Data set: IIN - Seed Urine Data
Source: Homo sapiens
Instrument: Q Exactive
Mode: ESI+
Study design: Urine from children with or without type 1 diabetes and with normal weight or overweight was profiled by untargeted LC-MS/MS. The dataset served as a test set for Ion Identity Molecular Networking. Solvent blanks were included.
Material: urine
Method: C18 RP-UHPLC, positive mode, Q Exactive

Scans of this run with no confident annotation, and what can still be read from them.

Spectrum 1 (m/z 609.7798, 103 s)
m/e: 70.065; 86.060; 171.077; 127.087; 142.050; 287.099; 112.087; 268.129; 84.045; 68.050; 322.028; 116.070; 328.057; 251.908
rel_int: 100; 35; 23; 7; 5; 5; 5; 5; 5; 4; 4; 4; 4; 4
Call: By mass alone: 171.077 C7H11N2O3+, 142.050 C6H8NO3+, 127.087 C6H11N2O+, 112.087 C5H10N3+, 86.060 C4H8NO+, 70.065 C4H8N+. Possible markers: 70.065 (proline immonium).

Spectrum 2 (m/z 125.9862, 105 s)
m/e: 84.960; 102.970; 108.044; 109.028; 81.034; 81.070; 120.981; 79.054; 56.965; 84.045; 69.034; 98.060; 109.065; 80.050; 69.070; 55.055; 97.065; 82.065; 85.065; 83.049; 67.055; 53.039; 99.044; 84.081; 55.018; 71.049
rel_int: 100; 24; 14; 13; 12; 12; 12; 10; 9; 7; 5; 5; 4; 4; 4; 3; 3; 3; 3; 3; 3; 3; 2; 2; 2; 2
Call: Likely calcium adduct ion: CaC3H4NO2+. Estimated probability 0.65.

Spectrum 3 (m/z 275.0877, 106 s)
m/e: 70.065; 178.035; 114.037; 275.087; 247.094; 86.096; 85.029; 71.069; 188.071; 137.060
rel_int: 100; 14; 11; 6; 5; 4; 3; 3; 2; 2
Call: Formula candidates: C11H19N2O2S2+ 0.68; C10H15N2O7+ 0.14. If right, neutral C11H18N2O2S2, [M+H]+. Under C11H19N2O2S2+: peaks explained: 247.094 C10H19N2OS2+, 178.035 C6H12NOS2+, 114.037 C5H8NS+, 70.065 C4H8N+.

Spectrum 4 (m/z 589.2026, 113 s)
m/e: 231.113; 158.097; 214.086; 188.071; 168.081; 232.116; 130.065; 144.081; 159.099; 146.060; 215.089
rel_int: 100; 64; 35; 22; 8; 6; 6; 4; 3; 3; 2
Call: By mass alone: 158.097 C11H12N+, 130.065 C9H8N+.

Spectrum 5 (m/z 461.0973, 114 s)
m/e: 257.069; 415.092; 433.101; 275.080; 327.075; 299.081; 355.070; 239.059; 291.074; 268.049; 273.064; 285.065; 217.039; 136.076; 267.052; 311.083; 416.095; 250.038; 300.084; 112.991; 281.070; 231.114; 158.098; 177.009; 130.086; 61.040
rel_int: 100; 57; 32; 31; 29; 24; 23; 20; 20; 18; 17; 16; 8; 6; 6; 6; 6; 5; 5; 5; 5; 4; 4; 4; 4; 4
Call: Precursor loses CH2O2 to 415.092, C6H8O6 to 285.065. By mass alone: 136.076 C8H10NO+.

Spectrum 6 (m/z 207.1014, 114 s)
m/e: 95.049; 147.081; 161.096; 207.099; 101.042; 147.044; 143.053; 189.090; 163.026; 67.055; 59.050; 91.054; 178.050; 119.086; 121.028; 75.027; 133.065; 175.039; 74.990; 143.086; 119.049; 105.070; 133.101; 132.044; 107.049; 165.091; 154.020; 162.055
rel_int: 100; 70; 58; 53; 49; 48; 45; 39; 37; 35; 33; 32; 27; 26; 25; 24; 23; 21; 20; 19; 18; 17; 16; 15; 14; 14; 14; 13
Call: Precursor loses H2O to 189.090, CH2O2 to 161.096, C2H4O2 to 147.081, CH2O2 + H2O to 143.086. Formula candidates: C12H15O3+ 0.79. Under C12H15O3+: fragments: 189.090 C12H13O2+, 165.091 C10H13O2+, 161.096 C11H13O+, 147.081 C10H11O+, 147.044 C9H7O2+, 143.086 C11H11+, 133.101 C10H13+, 133.065 C9H9O+, 121.028 C7H5O2+, 119.086 C9H11+, 119.049 C8H7O+, 107.049 C7H7O+, 105.070 C8H9+, 95.049 C6H7O+, 91.054 C7H7+, 67.055 C5H7+, 59.050 C3H7O+.

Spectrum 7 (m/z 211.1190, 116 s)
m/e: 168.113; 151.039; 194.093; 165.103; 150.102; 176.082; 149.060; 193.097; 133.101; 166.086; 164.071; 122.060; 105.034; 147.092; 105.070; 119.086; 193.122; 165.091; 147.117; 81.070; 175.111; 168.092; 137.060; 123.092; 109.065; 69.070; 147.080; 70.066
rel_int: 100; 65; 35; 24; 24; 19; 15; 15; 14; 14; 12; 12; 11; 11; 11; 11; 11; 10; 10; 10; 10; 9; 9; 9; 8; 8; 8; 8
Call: Tentative composition C9H15N4O2+. This ion alone may not settle the call. Estimated probability 0.54.
Peaks: 69.070 C5H9+ | 70.066 C4H8N+ | 81.070 C6H9+ | 105.034 C7H5O+ | 109.065 C7H9O+ | 122.060 C7H8NO+ | 123.092 C7H11N2+ | 150.102 C8H12N3+ | 165.091 C8H11N3O+• | 168.113 C8H14N3O+ | 176.082 C9H10N3O+ | 194.093 C9H12N3O2+

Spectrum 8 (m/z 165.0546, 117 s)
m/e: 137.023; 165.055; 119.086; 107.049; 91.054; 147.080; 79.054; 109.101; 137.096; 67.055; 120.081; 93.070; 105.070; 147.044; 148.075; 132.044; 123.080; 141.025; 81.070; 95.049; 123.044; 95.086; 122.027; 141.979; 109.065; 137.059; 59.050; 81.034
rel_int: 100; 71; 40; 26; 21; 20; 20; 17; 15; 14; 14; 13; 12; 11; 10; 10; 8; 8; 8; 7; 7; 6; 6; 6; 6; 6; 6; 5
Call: Precursor loses H2O to 147.044, C2H4 to 137.023, C2H2O3 to 91.054, C3H2O3 to 79.054. By mass alone: 123.044 C7H7O2+, 109.065 C7H9O+, 107.049 C7H7O+, 105.070 C8H9+, 95.049 C6H7O+, 93.070 C7H9+, 91.054 C7H7+, 81.034 C5H5O+, 79.054 C6H7+, 67.055 C5H7+, 59.050 C3H7O+. Possible markers: 91.054 (benzyl or tropylium).
